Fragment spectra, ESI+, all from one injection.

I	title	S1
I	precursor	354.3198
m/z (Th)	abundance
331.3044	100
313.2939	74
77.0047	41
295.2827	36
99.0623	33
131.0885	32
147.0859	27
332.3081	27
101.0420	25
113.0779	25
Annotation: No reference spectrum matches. No confident formula. RT = 7.2 min

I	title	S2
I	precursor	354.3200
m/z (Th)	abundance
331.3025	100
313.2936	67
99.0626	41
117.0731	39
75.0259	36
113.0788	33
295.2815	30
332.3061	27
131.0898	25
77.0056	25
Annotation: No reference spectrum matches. No confident formula. RT = 7.3 min

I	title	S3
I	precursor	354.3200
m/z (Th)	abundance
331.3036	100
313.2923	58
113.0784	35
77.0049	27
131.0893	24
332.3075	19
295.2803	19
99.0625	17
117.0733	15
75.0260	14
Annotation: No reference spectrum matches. No confident formula. RT = 7.3 min

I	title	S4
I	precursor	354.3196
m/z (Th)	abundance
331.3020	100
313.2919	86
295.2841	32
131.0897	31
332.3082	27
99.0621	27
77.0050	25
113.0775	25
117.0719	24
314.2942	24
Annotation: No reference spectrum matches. No confident formula. RT = 7.2 min

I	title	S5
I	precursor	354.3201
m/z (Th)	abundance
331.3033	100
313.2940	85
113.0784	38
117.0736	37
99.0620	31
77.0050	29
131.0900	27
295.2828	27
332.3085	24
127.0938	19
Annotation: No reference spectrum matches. No confident formula. RT = 7.3 min

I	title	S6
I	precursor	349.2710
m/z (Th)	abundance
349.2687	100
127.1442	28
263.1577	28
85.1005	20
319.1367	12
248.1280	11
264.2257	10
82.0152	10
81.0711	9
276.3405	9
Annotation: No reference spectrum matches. No confident formula. By mass alone: 85.1005 C6H13+, 81.0711 C6H9+. RT = 7.3 min

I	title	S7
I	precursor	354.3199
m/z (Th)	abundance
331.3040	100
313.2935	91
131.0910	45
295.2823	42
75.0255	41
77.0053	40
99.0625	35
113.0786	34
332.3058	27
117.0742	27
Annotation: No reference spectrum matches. No confident formula. RT = 7.2 min

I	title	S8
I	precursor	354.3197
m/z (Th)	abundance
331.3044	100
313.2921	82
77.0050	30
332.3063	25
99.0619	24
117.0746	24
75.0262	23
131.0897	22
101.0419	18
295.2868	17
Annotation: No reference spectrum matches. No confident formula. RT = 7.3 min

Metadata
Organism listed for the study: Homo sapiens
Acquired on: maXis
Study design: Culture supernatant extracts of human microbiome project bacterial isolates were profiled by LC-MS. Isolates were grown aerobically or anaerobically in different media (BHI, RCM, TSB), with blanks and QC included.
Strain: Lactobacillus crispatus EX533959VC07
Material: culture supernatant
Extract: SPE, 100% methanol elution
Medium: brain heart infusion broth
Method: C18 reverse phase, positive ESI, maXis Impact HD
Setting: aerobic
Study: HMP cultures full set
